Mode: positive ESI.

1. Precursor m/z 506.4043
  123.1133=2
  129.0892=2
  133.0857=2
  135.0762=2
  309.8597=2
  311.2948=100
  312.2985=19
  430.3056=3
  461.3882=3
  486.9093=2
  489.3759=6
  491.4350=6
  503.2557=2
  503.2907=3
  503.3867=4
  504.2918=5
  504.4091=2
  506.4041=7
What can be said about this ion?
Tentative composition C27H56NO7+. Another ion of the same compound would help confirm this. (p = 0.51). Retention time: 8.6 min.
Peaks:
- 506.4041 C27H56NO7+ precursor
- 489.3759 C27H53O7+ loss of NH3
- 311.2948 C20H39O2+

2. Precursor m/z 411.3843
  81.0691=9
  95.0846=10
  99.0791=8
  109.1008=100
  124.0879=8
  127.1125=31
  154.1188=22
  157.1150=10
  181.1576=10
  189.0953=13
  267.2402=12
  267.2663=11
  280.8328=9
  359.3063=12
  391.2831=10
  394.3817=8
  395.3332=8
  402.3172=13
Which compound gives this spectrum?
Tentative composition C26H51O3+. (p = 0.60). Retention time: 8.5 min.
Peaks:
- 267.2663 C18H35O+
- 181.1576 C12H21O+
- 127.1125 C8H15O+
- 109.1008 C8H13+
- 95.0846 C7H11+
- 81.0691 C6H9+

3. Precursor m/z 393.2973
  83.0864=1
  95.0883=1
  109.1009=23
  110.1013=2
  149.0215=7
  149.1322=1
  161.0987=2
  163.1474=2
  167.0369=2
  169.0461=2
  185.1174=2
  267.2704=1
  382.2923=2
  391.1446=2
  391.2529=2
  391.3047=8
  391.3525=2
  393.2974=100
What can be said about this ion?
Tentative composition C24H41O4+. A better scan would help confirm this. (p = 0.55). Retention time: 8.4 min.
Candidates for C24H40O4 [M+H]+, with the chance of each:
- 12,12-diethoxydodec-1-enoxymethoxymethylbenzene, CCOC(CCCCCCCCCC=COCOCc1ccccc1)OCC 8%
- CC1CCC(C(C)C)C(OC(=O)C=CC(=O)OC2CC(C)CCC2C(C)C)C1 4%
- something else 88%
Peaks:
- 393.2974 C24H41O4+ precursor
- 185.1174 C10H17O3+
- 163.1474 C12H19+
- 149.1322 C11H17+
- 109.1009 C8H13+
- 83.0864 C6H11+

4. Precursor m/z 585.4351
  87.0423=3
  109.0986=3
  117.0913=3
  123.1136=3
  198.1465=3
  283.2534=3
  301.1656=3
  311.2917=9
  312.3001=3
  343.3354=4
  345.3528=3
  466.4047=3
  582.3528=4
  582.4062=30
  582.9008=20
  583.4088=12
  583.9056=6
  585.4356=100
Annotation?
Tentative composition C33H61O8+. A better scan would help confirm this. Retention time: 8.6 min.

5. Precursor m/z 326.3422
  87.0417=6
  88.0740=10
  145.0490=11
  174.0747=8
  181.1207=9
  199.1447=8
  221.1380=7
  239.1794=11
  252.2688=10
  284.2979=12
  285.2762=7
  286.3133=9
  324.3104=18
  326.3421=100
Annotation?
Ion formula C21H44NO+; adduct and structure open. A better scan would help confirm this. Retention time: 8.4 min.

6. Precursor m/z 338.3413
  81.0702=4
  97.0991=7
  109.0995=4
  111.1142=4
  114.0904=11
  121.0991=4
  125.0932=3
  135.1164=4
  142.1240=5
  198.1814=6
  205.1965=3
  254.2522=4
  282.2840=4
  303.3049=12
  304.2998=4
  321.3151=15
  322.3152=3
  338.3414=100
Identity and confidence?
Probably FA 22:1 amide, C22H43NO, as [M+H]+. Retention time: 8.4 min.

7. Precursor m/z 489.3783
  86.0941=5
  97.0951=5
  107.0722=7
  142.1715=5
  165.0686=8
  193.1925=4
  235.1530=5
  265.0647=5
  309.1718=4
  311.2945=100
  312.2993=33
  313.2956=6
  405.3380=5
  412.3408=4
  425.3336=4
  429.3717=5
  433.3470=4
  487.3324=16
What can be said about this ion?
Ion formula C27H53O7+; adduct and structure open. A better scan would help confirm this. (p = 0.95). Retention time: 8.6 min.
Peaks:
- 405.3380 C26H45O3+ loss of CH8O4
- 311.2945 C20H39O2+
- 235.1530 C11H23O5+
- 165.0686 C13H9+

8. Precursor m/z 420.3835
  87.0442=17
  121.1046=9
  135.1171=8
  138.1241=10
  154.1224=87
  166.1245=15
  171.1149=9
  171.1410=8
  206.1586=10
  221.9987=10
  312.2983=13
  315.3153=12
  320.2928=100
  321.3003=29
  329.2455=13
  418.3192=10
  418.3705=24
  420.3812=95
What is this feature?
Tentative composition C27H50NO2+. Class: Steroids and steroid derivatives. (p = 0.87). Retention time: 8.4 min.
Candidates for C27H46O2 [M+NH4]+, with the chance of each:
- 25-Hydroxycholesterol, CC(CCCC(C)(C)O)C1CCC2C3CC=C4CC(O)CCC4(C)C3CCC12C 25%
- 26-hydroxycholesterol, CC(CO)CCCC(C)C1CCC2C3CC=C4CC(O)CCC4(C)C3CCC12C 12%
- cholest-5-ene-3beta,24-diol, CC(C)C(O)CCC(C)C1CCC2C3CC=C4CC(O)CCC4(C)C3CCC12C 11%
- 22R-hydroxycholesterol (LMST01010086), CC(C)CCC(O)C(C)C1CCC2C3CC=C4CC(O)CCC4(C)C3CCC12C 11%
- 7alpha-Hydroxycholesterol, CC(C)CCCC(C)C1CCC2C3C(O)C=C4CC(O)CCC4(C)C3CCC12C 9%
- something else 32%
Peaks:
- 420.3812 C27H50NO2+ precursor
- 320.2928 C21H38NO+
- 154.1224 C9H16NO+
- 135.1171 C10H15+
- 87.0442 C4H7O2+

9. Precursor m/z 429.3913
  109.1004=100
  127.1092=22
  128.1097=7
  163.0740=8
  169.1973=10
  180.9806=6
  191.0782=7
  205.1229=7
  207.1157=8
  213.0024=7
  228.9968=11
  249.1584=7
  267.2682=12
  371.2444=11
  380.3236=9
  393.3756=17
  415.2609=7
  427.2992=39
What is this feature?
Tentative composition C26H53O4+. A better scan would help confirm this. (p = 0.84). Retention time: 8.5 min.
Peaks:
- 267.2682 C18H35O+
- 109.1004 C8H13+

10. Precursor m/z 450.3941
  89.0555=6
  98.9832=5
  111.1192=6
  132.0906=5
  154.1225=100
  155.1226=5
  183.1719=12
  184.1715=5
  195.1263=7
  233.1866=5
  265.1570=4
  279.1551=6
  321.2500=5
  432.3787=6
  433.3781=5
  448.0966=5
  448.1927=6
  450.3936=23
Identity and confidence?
Tentative composition C28H52NO3+. (p = 0.81). Retention time: 8.3 min.
Peaks:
- 450.3936 C28H52NO3+ precursor
- 154.1225 C9H16NO+

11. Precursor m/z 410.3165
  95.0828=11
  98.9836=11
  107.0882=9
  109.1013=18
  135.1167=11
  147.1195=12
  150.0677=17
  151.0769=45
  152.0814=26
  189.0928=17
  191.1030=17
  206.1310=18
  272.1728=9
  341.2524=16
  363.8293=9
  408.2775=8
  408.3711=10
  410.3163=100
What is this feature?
Low-mass fragments fit 135.1167 C10H15+, 109.1013 C8H13+. Formula: undetermined. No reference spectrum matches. Retention time: 8.5 min.

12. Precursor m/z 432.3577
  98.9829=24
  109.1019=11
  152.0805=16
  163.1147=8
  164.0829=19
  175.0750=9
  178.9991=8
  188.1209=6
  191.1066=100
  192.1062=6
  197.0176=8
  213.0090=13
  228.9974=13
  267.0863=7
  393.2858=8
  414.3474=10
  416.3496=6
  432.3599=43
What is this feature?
Precursor loses H2O to 414.3474. Tentative formulas, best first: C26H46N3O2+ (score 0.57, explains 44%). The first would be C26H45N3O2 as [M+H]+. Under C26H46N3O2+: main product ions: 414.3474 C26H44N3O+, 191.1066 C12H15O2+, 175.0750 C11H11O2+, 152.0805 C7H10N3O+, 109.1019 C8H13+. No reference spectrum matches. Retention time: 8.5 min.

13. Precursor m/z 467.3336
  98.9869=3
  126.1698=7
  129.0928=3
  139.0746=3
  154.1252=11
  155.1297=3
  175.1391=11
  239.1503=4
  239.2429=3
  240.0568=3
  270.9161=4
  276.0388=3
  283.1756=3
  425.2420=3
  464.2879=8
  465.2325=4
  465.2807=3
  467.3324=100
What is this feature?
Tentative composition C27H47O6+. A better scan would help confirm this. Retention time: 8.6 min.

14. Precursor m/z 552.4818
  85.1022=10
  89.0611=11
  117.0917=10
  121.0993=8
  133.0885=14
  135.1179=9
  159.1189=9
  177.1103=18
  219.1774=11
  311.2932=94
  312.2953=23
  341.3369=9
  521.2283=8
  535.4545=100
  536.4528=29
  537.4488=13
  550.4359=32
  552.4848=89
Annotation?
Ion formula C30H66NO7+; adduct and structure open. Retention time: 8.6 min.

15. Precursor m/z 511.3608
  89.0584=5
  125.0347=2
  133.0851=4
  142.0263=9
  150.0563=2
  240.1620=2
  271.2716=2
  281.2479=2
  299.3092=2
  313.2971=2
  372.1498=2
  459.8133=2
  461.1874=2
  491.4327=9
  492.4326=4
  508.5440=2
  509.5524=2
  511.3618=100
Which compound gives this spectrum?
Tentative composition C27H52NaO7+. Another ion of the same compound would help confirm this. Retention time: 8.6 min.

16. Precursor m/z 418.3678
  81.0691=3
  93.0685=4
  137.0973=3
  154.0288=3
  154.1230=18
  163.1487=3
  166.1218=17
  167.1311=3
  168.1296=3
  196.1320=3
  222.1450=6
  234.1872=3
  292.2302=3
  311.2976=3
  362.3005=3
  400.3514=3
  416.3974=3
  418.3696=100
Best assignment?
Tentative composition C27H48NO2+. Retention time: 8.4 min.

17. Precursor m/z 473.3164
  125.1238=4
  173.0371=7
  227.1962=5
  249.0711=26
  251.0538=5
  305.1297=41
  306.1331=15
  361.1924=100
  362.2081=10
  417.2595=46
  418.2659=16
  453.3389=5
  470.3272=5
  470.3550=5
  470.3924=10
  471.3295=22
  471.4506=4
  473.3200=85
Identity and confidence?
Tentative composition C29H46O3P+. A better scan would help confirm this. (p = 0.57). Retention time: 8.5 min.
Candidates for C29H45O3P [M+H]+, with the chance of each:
- bis(2,4-ditert-butylphenyl) methyl phosphite, COP(Oc1ccc(C(C)(C)C)cc1C(C)(C)C)Oc1ccc(C(C)(C)C)cc1C(C)(C)C 16%
- CC(C)(C)c1ccc(OP(C)(=O)Oc2ccc(C(C)(C)C)cc2C(C)(C)C)c(C(C)(C)C)c1 5%
- something else 79%
Peaks:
- 473.3200 C29H46O3P+ precursor
- 361.1924 C21H30O3P+
- 305.1297 C17H22O3P+

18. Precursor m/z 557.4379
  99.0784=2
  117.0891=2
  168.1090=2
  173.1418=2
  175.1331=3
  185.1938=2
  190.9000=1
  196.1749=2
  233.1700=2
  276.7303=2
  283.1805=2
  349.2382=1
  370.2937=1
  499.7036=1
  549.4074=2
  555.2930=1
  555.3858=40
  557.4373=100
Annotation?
Tentative composition C30H62NaO7+. Another ion of the same compound would help confirm this. Retention time: 8.6 min.

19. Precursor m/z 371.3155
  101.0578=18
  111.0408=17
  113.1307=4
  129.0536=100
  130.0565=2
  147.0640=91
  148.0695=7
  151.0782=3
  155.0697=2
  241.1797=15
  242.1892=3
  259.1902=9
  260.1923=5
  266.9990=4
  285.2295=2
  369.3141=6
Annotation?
Ion formula C22H43O4+; adduct and structure open. A better scan would help confirm this. (p = 0.97). Retention time: 8.4 min.
Peaks:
- 259.1902 C14H27O4+
- 241.1797 C14H25O3+
- 147.0640 C6H11O4+
- 129.0536 C6H9O3+

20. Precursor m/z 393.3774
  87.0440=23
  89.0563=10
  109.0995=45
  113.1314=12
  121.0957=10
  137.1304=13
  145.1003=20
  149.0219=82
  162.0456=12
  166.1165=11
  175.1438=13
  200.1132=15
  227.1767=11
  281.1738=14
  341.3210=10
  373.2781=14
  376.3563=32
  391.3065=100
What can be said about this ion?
Low-mass fragments fit 145.1003 C11H13+, 113.1314 C8H17+, 87.0440 C4H7O2+. Formula: undetermined. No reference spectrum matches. Retention time: 8.5 min.

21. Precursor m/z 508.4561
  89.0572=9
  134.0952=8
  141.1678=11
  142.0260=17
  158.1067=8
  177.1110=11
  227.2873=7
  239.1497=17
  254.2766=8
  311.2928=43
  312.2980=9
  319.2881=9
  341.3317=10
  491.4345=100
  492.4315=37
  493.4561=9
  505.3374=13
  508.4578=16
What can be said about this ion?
Ion formula C28H62NO6+; adduct and structure open. A better scan would help confirm this. Retention time: 8.6 min.

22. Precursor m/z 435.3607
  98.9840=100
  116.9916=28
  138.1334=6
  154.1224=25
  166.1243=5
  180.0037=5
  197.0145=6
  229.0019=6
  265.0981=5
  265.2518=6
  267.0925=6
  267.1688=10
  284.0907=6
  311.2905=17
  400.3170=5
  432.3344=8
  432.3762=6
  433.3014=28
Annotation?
Tentative composition C24H52O4P+. Much of the strong signal is not assigned to this ion. Retention time: 8.4 min.

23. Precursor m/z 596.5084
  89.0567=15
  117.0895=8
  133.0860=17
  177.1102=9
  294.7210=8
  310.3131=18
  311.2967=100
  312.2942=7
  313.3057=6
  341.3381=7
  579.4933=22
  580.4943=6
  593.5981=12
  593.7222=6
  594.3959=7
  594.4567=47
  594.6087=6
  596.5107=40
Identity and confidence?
Tentative composition C32H70NO8+. A better scan would help confirm this. Retention time: 8.5 min.

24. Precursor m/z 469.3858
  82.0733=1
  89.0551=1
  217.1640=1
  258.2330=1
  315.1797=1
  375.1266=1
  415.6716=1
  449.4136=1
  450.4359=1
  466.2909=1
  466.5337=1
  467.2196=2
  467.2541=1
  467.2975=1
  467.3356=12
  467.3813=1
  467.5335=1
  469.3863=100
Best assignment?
Tentative composition C26H54NaO5+. Another ion of the same compound would help confirm this. Retention time: 8.6 min.

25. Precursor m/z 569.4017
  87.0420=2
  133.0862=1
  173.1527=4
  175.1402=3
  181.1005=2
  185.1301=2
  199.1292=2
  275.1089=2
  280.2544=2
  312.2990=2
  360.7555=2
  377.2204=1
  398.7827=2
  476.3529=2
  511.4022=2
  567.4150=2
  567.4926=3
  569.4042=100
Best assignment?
Tentative composition C30H58NaO8+. A better scan would help confirm this. Retention time: 8.6 min.

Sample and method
Sample origin: Homo sapiens
MS platform: maXis
Study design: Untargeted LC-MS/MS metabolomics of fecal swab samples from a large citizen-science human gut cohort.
Material: feces
Extract: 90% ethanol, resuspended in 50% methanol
Title: AmericanGut3K dataset
